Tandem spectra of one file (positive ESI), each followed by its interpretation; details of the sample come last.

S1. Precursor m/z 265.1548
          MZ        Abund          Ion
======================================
     70.0652         0.02
     72.0809         0.54    C4H10N+
     84.0752         0.02
     91.0564         0.02
    103.0550         0.07      C8H7+
    107.0487         0.04
    110.0700         0.05
    120.0810         1.00    C8H10N+
    121.0831         0.08
    131.0473         0.04
    136.0734         0.03
    149.0578         0.04
    166.0857         0.19  C9H12NO2+
Annotation: Ion C14H21N2O3+, likely [M+H]+ of C14H20N2O3; structure open. RT 2.1 min.
Structure candidates for C14H20N2O3 [M+H]+, most likely first: Valylphenylalanine, CC(C)C(N)C(=O)NC(Cc1ccccc1)C(=O)O (0.10); something else (0.90)

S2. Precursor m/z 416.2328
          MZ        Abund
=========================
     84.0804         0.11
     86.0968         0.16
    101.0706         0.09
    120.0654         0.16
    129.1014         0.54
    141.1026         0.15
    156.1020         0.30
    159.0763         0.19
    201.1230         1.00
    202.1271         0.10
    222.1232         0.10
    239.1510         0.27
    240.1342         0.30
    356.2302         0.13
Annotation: Formula candidates: C18H34N5O4S+ (score 0.11, explains 100%). Fragments with one fitting formula: 159.0763 C6H11N2O3+, 141.1026 C7H13N2O+, 120.0654 C4H10NO3+, 101.0706 C4H9N2O+, 86.0968 C5H12N+, 84.0804 C5H10N+. Commonly read as 86.0968 (leucine or isoleucine immonium), though other structures fit. RT 2.2 min.

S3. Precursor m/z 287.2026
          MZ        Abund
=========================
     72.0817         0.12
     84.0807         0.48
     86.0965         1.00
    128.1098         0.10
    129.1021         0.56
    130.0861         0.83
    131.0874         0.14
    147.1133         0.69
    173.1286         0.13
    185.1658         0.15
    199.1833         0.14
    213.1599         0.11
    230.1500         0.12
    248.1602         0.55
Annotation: Fragments with one fitting formula: 86.0965 C5H12N+, 84.0807 C5H10N+, 72.0817 C4H10N+. Commonly read as 86.0965 (leucine or isoleucine immonium), 84.0807 (lysine or pipecolate immonium), though other structures fit. RT 2.2 min.

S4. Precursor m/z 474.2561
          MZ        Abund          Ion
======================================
     70.0662         0.05
    132.1013         0.05  C6H14NO2+
    141.1015         0.06  C7H13N2O+
    157.0609         0.20  C6H9N2O3+
    175.0705         0.08 C6H11N2O4+
    183.1493         0.04 C10H19N2O+
    214.1200         0.06
    228.0988         0.09 C9H14N3O4+
    229.1552         1.00 C11H21N2O3+
    230.1571         0.18
    243.1408         0.07
    244.0930         0.07 C9H14N3O5+
    300.1876         0.09 C9H26N5O6+
    343.1592         0.04
Annotation: Ion C20H36N5O8+, likely [M+H]+ of C20H35N5O8; structure open. RT 2.2 min.
Structure candidates for C20H35N5O8 [M+H]+, most likely first: CC(C)CC(NC(=O)C1CCCN1C(=O)C(C)NC(=O)C(CO)NC(=O)C(N)CO)C(=O)O (in silico) (0.12); something else (0.88)

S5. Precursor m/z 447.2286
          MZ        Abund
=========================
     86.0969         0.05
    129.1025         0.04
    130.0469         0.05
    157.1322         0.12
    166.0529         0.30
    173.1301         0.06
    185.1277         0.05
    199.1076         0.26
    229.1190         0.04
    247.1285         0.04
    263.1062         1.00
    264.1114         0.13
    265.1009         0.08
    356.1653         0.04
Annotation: Likely magnesium adduct ion: MgC15H36N4O8Na+. RT 2.3 min.

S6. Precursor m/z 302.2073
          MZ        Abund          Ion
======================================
     70.0658         0.09     C4H8N+
     86.0961         1.00    C5H12N+
     87.0992         0.06
    116.0709         0.31  C5H10NO2+
    136.0758         0.05   C8H10NO+
    157.1332         0.92  C8H17N2O+
    158.1372         0.07
    185.1254         0.05
Annotation: Tentatively Ala-Ile-Val, CCC(C)C(NC(=O)C(C)N)C(=O)NC(C(=O)O)C(C)C or a related isomer (C14H27N3O4, [M+H]+). RT 2.3 min.
Structure candidates for C14H27N3O4 [M+H]+, most likely first: Ala-Ile-Val, CCC(C)C(NC(=O)C(C)N)C(=O)NC(C(=O)O)C(C)C (0.56); Ala-Leu-Val, CC(C)CC(NC(=O)C(C)N)C(=O)NC(C(=O)O)C(C)C (0.06); something else (0.38)

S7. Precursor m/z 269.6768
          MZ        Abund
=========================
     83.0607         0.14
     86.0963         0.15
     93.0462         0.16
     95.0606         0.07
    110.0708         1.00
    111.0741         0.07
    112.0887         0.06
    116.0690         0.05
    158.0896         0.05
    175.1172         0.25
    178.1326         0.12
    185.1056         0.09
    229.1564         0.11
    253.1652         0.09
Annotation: No annotation. RT 2.4 min.

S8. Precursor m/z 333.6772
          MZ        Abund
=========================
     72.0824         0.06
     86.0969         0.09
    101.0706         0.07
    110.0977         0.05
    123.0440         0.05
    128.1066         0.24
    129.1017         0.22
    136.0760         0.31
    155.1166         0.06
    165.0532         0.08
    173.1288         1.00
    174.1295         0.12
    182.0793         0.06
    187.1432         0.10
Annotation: Fragments with one fitting formula: 101.0706 C4H9N2O+, 86.0969 C5H12N+. RT 2.4 min.

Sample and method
Sample origin: Homo sapiens
Acquired on: maXis
Preparation in this study: Milk extracted with ethanol; C18 reversed-phase UPLC on a Bruker maXis Impact, positive mode LC-MS/MS.
Study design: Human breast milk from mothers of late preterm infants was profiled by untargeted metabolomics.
Extract: ethanol
Method: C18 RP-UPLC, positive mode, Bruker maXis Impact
Material: breast milk
Clinical group: healthy
